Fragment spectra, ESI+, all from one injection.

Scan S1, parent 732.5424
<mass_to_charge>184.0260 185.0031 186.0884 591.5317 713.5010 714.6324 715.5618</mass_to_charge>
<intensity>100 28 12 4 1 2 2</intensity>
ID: Best ion formula, uncertain: C40H77NO8P+. The selected precursor is its M+2 isotope peak. Retention time: 1014 s.

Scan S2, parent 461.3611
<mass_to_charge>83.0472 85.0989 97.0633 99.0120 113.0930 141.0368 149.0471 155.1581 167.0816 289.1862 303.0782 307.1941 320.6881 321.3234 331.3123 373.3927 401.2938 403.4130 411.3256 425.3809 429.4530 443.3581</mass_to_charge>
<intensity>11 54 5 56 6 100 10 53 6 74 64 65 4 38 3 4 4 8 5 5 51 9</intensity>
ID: Best ion formula, uncertain: C29H49O4+. A better scan would help confirm this. Some main peaks are unassigned, so the spectrum may be mixed. Retention time: 967 s.

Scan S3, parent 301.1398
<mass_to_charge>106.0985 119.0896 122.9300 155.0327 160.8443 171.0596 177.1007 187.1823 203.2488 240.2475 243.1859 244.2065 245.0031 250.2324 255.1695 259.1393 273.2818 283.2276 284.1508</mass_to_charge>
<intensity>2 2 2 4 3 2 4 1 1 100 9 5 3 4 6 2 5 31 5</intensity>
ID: Best ion formula, uncertain: C16H22NaO4+. A better scan would help confirm this. Retention time: 1003 s.

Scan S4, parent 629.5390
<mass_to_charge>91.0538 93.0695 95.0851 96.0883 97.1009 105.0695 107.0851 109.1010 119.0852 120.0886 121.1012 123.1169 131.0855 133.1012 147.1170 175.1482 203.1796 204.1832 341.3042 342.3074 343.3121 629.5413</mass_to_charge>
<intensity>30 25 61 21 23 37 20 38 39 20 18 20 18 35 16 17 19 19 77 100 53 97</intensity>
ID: Best ion formula, uncertain: C41H71O4+. Likely class: Glycerolipids. The selected precursor is its M+2 isotope peak. Retention time: 1019 s.

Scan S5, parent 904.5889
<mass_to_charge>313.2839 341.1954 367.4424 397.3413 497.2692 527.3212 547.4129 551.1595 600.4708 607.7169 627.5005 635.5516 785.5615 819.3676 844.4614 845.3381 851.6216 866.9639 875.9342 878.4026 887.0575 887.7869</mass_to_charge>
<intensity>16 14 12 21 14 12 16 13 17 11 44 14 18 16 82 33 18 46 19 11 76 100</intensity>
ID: Best ion formula, uncertain: C47H87NO13P+. Some main peaks are unassigned, so the spectrum may be mixed. Retention time: 1026 s.

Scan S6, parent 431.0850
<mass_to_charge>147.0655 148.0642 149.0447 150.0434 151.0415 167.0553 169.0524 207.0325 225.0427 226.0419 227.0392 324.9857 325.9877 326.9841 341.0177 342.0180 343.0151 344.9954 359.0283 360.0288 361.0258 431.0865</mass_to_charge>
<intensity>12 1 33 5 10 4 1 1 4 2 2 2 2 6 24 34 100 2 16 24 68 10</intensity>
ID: Reads as metal adduct ion. Retention time: 969 s.

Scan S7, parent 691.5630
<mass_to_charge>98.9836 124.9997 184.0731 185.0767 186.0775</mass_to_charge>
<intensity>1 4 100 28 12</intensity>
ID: Reads as inorganic or metal-containing ion. A better scan would help confirm this. Retention time: 1027 s.

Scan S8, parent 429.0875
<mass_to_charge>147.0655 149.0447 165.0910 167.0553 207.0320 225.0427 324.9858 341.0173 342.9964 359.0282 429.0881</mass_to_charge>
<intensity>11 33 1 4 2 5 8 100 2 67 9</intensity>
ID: Reads as siloxane background ion. Retention time: 978 s.

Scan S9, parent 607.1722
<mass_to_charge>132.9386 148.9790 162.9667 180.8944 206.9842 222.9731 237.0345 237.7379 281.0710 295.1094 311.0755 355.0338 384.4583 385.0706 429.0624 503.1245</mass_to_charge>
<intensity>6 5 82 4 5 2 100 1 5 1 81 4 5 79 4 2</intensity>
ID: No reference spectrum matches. Formula candidates: C20H36N2O17P+, score 0.09. Retention time: 988 s.

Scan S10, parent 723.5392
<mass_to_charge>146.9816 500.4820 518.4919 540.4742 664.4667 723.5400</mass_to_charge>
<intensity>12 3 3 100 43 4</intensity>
<assignment>"C2H5NaO4P+" "" "" "C34H63NNaO2+ (loss of C5H14NO4P)" "C36H68NNaO6P+ (loss of C3H9N)" "C39H77N2NaO6P+ precursor"</assignment>
ID: A weak lead: SM 34:2;O2, C39H77N2O6P, [M+Na]+. Retention time: 987 s.

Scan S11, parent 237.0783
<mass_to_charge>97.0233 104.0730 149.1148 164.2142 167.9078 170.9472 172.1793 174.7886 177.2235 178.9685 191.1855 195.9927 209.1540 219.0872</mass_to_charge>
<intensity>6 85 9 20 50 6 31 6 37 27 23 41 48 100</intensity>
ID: Best ion formula, uncertain: C12H14ClN2O+. A better scan would help confirm this. Some main peaks are unassigned, so the spectrum may be mixed. Retention time: 996 s.

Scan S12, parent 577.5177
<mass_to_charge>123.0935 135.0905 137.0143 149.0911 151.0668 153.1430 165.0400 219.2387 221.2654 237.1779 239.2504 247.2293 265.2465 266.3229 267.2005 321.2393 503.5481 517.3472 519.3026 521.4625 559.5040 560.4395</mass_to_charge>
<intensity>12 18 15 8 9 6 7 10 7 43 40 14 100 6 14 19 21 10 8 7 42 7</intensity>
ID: Best ion formula, uncertain: C37H69O4+. A better scan would help confirm this. Some main peaks are unassigned, so the spectrum may be mixed. Retention time: 1009 s.

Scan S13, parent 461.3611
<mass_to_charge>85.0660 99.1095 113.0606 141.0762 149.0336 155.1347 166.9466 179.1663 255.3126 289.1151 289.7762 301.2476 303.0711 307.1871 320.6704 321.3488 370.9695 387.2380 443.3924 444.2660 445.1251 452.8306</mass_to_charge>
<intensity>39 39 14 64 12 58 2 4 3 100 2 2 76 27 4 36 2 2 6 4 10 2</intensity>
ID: Best ion formula, uncertain: C29H49O4+. A better scan would help confirm this. Some main peaks are unassigned, so the spectrum may be mixed. Retention time: 982 s.

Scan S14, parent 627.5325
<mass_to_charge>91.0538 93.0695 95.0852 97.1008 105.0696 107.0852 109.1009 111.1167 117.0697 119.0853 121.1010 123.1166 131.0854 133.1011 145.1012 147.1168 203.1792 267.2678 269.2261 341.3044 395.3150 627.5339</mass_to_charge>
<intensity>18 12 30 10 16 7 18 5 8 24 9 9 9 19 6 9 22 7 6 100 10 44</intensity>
<assignment>"C7H7+" "C7H9+" "C7H11+" "C7H13+" "C8H9+" "C8H11+" "C8H13+" "C8H15+" "C9H9+" "C9H11+" "C9H13+" "C9H15+" "C10H11+" "C10H13+" "C11H13+" "C11H15+" "C15H23+" "C18H35O+" "C20H29+" "C21H41O3+" "C24H43O4+" "C41H71O4+ precursor"</assignment>
ID: Best ion formula, uncertain: C41H71O4+. Retention time: 1013 s.

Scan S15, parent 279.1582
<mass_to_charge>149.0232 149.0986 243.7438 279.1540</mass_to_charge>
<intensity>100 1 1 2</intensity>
<assignment>"C8H5O3+ (loss of C8H18O)" "" "" ""</assignment>
ID: Ion C16H23O4+, likely [M+H]+ of C16H22O4; structure open. Retention time: 1000 s.
Chance of each structure for C16H22O4 [M+H]+: Dibutyl phthalate, CCCCOC(=O)c1ccccc1C(=O)OCCCC, p=27%; Diisobutyl phthalate, CC(C)COC(=O)c1ccccc1C(=O)OCC(C)C, p=5%; Octyl hydrogen phthalate, CCCCCCCCOC(=O)c1ccccc1C(=O)O, p=5%; none of these, p=63%

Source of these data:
Organism or sample type: Homo sapiens
MS platform: LTQ Velos ETD
Material: blood plasma
Clinical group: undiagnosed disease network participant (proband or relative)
Method: LC-MS/MS lipidomics positive mode
Study: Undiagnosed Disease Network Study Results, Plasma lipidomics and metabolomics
